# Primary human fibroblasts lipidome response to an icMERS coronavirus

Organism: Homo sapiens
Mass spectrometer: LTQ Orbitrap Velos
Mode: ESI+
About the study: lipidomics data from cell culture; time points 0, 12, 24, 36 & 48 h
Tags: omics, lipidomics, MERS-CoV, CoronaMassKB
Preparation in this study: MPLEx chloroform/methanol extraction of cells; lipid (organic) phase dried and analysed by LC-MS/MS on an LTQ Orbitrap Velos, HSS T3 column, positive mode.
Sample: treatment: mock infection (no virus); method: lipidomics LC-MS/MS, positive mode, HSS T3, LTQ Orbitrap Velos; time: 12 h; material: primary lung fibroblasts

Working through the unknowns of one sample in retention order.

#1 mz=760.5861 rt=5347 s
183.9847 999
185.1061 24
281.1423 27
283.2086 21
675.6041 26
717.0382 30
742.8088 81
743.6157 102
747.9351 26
Tentative composition C42H83NO8P+. A better scan would help confirm this. Much of the strong signal is not assigned to this ion.

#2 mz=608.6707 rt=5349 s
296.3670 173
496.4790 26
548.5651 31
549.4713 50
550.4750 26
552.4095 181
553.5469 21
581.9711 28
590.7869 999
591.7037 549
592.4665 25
Likely inorganic or metal-containing ion. Confidence 0.80.

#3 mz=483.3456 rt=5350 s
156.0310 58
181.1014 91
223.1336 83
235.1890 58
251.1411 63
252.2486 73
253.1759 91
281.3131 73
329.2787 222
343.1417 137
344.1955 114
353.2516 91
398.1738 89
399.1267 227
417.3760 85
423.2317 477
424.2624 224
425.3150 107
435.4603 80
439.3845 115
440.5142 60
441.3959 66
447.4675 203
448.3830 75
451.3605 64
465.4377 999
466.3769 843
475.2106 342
Tentative composition C29H48NaO4+. Another ion of the same compound would help confirm this. Much of the strong signal is not assigned to this ion.

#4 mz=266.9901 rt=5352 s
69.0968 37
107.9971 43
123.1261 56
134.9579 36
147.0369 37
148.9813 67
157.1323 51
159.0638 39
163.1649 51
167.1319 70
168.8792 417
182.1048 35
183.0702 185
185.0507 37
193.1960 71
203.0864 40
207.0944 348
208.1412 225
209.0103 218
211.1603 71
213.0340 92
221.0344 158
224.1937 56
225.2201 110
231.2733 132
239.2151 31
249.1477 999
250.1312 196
Likely inorganic or metal-containing ion. A better scan would help confirm this. Confidence 0.78.

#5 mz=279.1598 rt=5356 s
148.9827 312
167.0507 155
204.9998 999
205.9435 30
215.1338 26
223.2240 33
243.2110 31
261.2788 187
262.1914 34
The ion is C16H23O4+. A better scan would help confirm this. Much of the strong signal is not assigned to this ion.

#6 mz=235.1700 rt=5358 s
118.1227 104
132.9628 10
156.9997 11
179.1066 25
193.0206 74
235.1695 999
Precursor loses C4H8 to 179.1066.

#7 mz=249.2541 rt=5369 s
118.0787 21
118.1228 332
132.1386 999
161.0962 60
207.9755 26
Fragments with one fitting formula: 132.1386 C7H18NO+, 118.1228 C6H16NO+.

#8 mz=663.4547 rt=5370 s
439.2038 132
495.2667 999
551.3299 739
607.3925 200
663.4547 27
Precursor loses C4H8 to 607.3925. Likely Tris(2,4-di-tert-butylphenyl)phosphate, CC(C)(C)c1ccc(OP(=O)(Oc2ccc(C(C)(C)C)cc2C(C)(C)C)Oc2ccc(C(C)(C)C)cc2C(C)(C)C)c(C(C)(C)C)c1 (C42H63O4P, [M+H]+). Likely class: Organic phosphoric acids and derivatives. Confidence 0.80.
Ranked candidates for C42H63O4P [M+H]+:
  Tris(2,4-di-tert-butylphenyl)phosphate, CC(C)(C)c1ccc(OP(=O)(Oc2ccc(C(C)(C)C)cc2C(C)(C)C)Oc2ccc(C(C)(C)C)cc2C(C)(C)C)c(C(C)(C)C)c1, p=0.80
  tris(3,5-ditert-butylphenyl) phosphate, CC(C)(C)c1cc(OP(=O)(Oc2cc(C(C)(C)C)cc(C(C)(C)C)c2)Oc2cc(C(C)(C)C)cc(C(C)(C)C)c2)cc(C(C)(C)C)c1, p=0.04
  not listed, p=0.16

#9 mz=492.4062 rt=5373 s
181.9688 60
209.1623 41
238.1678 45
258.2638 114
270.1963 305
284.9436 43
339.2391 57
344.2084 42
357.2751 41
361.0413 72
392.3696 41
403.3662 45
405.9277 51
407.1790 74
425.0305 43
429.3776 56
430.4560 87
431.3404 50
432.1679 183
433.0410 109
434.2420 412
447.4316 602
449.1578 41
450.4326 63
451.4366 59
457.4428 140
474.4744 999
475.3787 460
Precursor loses NH3 to 475.3787. Tentative composition C30H54NO4+. A better scan would help confirm this. Much of the strong signal is not assigned to this ion.

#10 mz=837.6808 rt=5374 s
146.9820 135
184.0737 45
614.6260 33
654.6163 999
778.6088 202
Precursor loses C3H9N to 778.6088. Probably SM 42:1;O2, C47H95N2O6P, as [M+Na]+. Confidence 0.83.

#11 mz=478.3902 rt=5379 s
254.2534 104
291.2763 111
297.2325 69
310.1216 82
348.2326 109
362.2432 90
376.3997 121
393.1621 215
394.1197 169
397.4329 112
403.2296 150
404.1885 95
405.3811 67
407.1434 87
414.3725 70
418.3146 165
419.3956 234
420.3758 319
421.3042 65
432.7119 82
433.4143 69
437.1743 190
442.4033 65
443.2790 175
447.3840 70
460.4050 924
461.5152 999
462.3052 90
Tentative composition C29H52NO4+. Much of the strong signal is not assigned to this ion.

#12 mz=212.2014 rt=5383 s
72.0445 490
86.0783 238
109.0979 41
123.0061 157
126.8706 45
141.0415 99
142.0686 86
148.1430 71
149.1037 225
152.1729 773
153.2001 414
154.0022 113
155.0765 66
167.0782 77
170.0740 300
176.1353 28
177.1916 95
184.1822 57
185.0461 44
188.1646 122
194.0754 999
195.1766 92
C13H26NO+; most likely C13H25NO as [M+H]+. No structure assigned. Much of the strong signal is not assigned to this ion.

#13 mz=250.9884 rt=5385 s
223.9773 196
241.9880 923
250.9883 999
Likely inorganic or metal-containing ion. A better scan would help confirm this. Confidence 0.78.

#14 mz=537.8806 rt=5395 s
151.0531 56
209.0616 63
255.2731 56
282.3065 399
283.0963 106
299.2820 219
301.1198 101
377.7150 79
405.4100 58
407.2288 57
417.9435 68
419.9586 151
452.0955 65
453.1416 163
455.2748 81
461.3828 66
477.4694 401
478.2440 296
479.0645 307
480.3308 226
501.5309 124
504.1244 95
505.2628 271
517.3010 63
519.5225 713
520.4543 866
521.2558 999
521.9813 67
Likely inorganic or metal-containing ion. A better scan would help confirm this. Confidence 0.78.

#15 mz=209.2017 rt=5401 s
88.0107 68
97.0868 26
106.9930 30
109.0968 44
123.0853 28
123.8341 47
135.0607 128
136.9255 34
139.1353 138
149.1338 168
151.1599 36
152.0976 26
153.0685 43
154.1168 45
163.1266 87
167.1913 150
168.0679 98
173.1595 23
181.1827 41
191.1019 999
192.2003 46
The ion is C13H25N2+. A better scan would help confirm this. Much of the strong signal is not assigned to this ion.

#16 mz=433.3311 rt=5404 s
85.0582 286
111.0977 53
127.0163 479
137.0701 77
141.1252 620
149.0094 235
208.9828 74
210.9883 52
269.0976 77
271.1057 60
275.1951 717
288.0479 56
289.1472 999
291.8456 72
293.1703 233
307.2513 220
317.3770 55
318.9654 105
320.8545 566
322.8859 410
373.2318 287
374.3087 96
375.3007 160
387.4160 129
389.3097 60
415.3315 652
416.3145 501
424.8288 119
Tentative composition C27H45O4+. A better scan would help confirm this. Much of the strong signal is not assigned to this ion.
